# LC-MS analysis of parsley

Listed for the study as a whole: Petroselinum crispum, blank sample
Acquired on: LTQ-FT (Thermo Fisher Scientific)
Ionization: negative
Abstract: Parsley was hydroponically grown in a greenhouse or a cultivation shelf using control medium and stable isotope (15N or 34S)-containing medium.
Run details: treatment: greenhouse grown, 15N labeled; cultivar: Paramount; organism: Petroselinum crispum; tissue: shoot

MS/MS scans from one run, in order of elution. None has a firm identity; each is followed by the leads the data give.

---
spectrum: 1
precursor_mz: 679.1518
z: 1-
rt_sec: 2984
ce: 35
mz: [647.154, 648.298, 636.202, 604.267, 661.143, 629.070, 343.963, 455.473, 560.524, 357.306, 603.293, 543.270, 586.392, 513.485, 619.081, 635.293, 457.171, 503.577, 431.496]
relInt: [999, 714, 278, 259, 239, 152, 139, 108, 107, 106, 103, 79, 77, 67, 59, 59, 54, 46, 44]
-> Tentative composition C30H31O18-. A better scan would help confirm this. Some main peaks are unassigned, so the spectrum may be mixed.

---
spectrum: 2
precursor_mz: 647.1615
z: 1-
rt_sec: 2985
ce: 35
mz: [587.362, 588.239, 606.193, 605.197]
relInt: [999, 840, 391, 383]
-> The ion is C30H31O16-. A better scan would help confirm this. Some main peaks are unassigned, so the spectrum may be mixed.

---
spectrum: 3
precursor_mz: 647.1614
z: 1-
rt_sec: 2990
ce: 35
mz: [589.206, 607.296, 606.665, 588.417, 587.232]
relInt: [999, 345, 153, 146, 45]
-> The ion is C30H31O16-. A better scan would help confirm this. Some main peaks are unassigned, so the spectrum may be mixed.

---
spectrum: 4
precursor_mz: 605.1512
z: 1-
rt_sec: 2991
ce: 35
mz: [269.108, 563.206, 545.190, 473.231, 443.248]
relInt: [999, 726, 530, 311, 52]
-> Tentative composition C28H29O15-. A better scan would help confirm this. Some main peaks are unassigned, so the spectrum may be mixed.

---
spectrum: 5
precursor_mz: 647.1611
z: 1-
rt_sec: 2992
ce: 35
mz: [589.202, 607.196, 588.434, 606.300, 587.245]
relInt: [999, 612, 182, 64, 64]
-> The ion is C30H31O16-. A better scan would help confirm this. Some main peaks are unassigned, so the spectrum may be mixed.

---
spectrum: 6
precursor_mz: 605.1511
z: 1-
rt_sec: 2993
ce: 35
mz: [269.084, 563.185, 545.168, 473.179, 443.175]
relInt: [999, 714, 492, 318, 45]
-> Tentative composition C28H29O15-. A better scan would help confirm this.

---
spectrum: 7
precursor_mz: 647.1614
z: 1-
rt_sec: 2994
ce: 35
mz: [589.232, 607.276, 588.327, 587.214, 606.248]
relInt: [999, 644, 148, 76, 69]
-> The ion is C30H31O16-. A better scan would help confirm this. Some main peaks are unassigned, so the spectrum may be mixed.

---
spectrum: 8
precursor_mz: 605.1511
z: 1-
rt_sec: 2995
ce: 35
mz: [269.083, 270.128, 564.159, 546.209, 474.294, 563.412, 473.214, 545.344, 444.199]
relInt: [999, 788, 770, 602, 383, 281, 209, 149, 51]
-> Tentative composition C28H29O15-. Some main peaks are unassigned, so the spectrum may be mixed.
